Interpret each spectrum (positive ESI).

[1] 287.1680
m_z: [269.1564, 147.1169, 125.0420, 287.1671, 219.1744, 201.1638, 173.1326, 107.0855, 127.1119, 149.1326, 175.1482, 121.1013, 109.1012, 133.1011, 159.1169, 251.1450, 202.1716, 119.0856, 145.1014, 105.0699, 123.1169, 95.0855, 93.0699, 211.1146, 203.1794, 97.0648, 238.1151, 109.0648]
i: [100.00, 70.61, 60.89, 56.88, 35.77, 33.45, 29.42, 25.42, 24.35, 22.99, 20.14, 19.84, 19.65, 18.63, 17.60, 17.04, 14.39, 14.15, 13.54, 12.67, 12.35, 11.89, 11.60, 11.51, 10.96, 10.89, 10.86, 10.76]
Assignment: Tentative composition C15H27O3S+. Another ion of the same compound would help confirm this. Elutes at 7.8 min.
Assigned peaks: 93.0699 C7H9+ loss of C8H18O3S; 95.0855 C7H11+ loss of C8H16O3S; 97.0648 C6H9O+ loss of C9H18O2S; 105.0699 C8H9+ loss of C7H18O3S; 107.0855 C8H11+ loss of C7H16O3S; 109.0648 C7H9O+ loss of C8H18O2S; 109.1012 C8H13+ loss of C7H14O3S; 119.0856 C9H11+ loss of C6H16O3S; 123.1169 C9H15+ loss of C6H12O3S; 125.0420 C7H9S+ loss of C8H18O3; 127.1119 C8H15O+ loss of C7H12O2S; 133.1011 C10H13+ loss of C5H14O3S; 145.1014 C11H13+ loss of C4H14O3S; 147.1169 C11H15+ loss of C4H12O3S; 149.1326 C11H17+ loss of C4H10O3S; 159.1169 C12H15+ loss of C3H12O3S; 173.1326 C13H17+ loss of C2H10O3S; 175.1482 C13H19+ loss of C2H8O3S; 201.1638 C15H21+ loss of H6O3S; 202.1716 C15H22+•; 203.1794 C15H23+ loss of H4O3S; 211.1146 C12H19OS+ loss of C3H8O2; 219.1744 C15H23O+ loss of H4O2S; 269.1564 C15H25O2S+ loss of H2O; 287.1671 precursor

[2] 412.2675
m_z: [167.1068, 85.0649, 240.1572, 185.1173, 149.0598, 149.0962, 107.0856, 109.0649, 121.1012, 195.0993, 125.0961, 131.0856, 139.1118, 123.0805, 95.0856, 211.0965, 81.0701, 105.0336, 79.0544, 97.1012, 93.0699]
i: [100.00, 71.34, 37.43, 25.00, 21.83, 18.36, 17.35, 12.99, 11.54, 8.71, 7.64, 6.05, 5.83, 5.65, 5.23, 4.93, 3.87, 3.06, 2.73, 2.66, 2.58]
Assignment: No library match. Candidate ion formulas, none certain: C20H39NNaO6+ 0.09. Small ions: 167.1068 C10H15O2+, 149.0962 C10H13O+, 139.1118 C9H15O+, 131.0856 C10H11+, 125.0961 C8H13O+, 123.0805 C8H11O+, 109.0649 C7H9O+, 107.0856 C8H11+, 95.0856 C7H11+, 85.0649 C5H9O+. Elutes at 7.9 min.

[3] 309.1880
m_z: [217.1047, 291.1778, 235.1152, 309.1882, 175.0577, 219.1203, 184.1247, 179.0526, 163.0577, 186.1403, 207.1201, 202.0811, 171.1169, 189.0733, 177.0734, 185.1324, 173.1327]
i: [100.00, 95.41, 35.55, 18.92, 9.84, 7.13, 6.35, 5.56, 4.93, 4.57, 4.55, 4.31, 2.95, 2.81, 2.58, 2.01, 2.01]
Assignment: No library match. Candidate ion formulas, none certain: C18H29O2S+ 0.13. Mass differences fit H2O to 291.1778. Elutes at 8.0 min.

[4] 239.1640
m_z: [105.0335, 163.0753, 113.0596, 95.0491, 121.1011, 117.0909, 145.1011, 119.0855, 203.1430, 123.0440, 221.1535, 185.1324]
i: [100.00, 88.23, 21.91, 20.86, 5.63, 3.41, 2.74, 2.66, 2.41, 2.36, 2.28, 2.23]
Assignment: C14H23O3+; most likely C14H22O3 as [M+H]+. No structure assigned. Elutes at 7.7 min.
Assigned peaks: 95.0491 C6H7O+ loss of C8H16O2; 105.0335 C7H5O+ loss of C7H18O2; 113.0596 C6H9O2+ loss of C8H14O

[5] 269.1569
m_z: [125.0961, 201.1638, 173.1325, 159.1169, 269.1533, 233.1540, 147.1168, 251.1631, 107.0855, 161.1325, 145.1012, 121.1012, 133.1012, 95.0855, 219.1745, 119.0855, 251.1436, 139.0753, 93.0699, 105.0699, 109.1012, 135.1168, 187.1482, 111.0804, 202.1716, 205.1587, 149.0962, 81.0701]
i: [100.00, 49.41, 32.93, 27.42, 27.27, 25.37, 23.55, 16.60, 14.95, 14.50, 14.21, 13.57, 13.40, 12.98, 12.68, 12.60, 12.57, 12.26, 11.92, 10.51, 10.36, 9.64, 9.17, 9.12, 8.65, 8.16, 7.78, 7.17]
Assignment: C15H25O2S+; most likely C15H24O2S as [M+H]+. No structure assigned. Elutes at 7.7 min.
Assigned peaks: 81.0701 C6H9+ loss of C9H16O2S; 93.0699 C7H9+ loss of C8H16O2S; 95.0855 C7H11+ loss of C8H14O2S; 105.0699 C8H9+ loss of C7H16O2S; 107.0855 C8H11+ loss of C7H14O2S; 109.1012 C8H13+ loss of C7H12O2S; 111.0804 C7H11O+ loss of C8H14OS; 119.0855 C9H11+ loss of C6H14O2S; 125.0961 C8H13O+ loss of C7H12OS; 133.1012 C10H13+ loss of C5H12O2S; 135.1168 C10H15+ loss of C5H10O2S; 139.0753 C8H11O2+ loss of C7H14S; 145.1012 C11H13+ loss of C4H12O2S; 147.1168 C11H15+ loss of C4H10O2S; 149.0962 C10H13O+ loss of C5H12OS; 159.1169 C12H15+ loss of C3H10O2S; 161.1325 C12H17+ loss of C3H8O2S; 173.1325 C13H17+ loss of C2H8O2S; 187.1482 C14H19+ loss of CH6O2S; 201.1638 C15H21+ loss of H4O2S; 205.1587 C14H21O+ loss of CH4OS; 219.1745 C15H23O+ loss of H2OS; 233.1540 C15H21O2+ loss of H4S

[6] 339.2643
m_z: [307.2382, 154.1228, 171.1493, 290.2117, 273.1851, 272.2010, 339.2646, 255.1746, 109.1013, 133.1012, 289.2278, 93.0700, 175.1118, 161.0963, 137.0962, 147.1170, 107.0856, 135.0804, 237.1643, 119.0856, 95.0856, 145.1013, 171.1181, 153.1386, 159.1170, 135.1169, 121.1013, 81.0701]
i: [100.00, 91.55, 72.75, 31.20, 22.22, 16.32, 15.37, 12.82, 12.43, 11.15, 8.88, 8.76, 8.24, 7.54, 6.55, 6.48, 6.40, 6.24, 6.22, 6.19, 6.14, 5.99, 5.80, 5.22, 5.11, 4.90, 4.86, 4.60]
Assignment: Tentative composition C19H35N2O3+. Elutes at 7.8 min.
Assigned peaks: 81.0701 C6H9+; 93.0700 C7H9+; 95.0856 C7H11+; 107.0856 C8H11+; 109.1013 C8H13+; 119.0856 C9H11+; 133.1012 C10H13+; 135.0804 C9H11O+; 135.1169 C10H15+; 137.0962 C9H13O+; 145.1013 C11H13+ loss of C8H22N2O3; 147.1170 C11H15+ loss of C8H20N2O3; 153.1386 C9H17N2+ loss of C10H18O3; 154.1228 C9H16NO+ loss of C10H19NO2; 159.1170 C12H15+ loss of C7H20N2O3; 161.0963 C11H13O+ loss of C8H22N2O2; 171.1493 C9H19N2O+ loss of C10H16O2; 175.1118 C12H15O+ loss of C7H20N2O2; 272.2010 C18H26NO+ loss of CH9NO2; 289.2278 C18H29N2O+ loss of CH6O2; 290.2117 C18H28NO2+ loss of CH7NO; 307.2382 C18H31N2O2+ loss of CH4O; 339.2646 precursor

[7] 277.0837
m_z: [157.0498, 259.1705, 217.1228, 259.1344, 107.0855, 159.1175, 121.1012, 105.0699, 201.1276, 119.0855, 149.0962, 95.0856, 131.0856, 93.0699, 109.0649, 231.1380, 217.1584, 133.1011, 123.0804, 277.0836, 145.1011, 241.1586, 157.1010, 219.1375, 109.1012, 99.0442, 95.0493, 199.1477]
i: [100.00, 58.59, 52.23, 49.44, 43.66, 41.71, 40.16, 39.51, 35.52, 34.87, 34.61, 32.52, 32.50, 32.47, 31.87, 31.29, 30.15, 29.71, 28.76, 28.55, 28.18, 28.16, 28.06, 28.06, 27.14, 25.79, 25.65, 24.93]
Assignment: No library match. No confident formula. Small ions: 157.1010 C12H13+, 157.0498 C7H9O4+, 149.0962 C10H13O+, 133.1011 C10H13+, 131.0856 C10H11+, 123.0804 C8H11O+, 119.0855 C9H11+, 109.1012 C8H13+, 109.0649 C7H9O+, 107.0855 C8H11+, 105.0699 C8H9+, 99.0442 C5H7O2+, 95.0856 C7H11+, 95.0493 C6H7O+, 93.0699 C7H9+. Elutes at 7.7 min.

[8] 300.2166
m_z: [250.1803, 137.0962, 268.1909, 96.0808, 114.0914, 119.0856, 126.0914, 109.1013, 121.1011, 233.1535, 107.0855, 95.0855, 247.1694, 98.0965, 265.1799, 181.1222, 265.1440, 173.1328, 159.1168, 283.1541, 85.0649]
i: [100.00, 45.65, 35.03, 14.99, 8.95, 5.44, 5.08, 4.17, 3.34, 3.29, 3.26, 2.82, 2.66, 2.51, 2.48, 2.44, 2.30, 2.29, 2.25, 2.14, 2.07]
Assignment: Tentative composition C16H30NO4+. This scan alone may not settle the call. Elutes at 8.0 min.
Assigned peaks: 109.1013 C8H13+ loss of C8H17NO4; 119.0856 C9H11+ loss of C7H19NO4; 137.0962 C9H13O+ loss of C7H17NO3; 250.1803 C15H24NO2+ loss of CH6O2; 268.1909 C15H26NO3+ loss of CH4O

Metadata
Source given for the study: environmental samples
Instrument: Q Exactive
Study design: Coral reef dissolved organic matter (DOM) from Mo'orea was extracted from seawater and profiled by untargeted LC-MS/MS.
Method: Q Exactive LC-MS/MS, PPL extract
Setting: coral reef, Mo'orea
Material: seawater DOM (PPL extract)
Project: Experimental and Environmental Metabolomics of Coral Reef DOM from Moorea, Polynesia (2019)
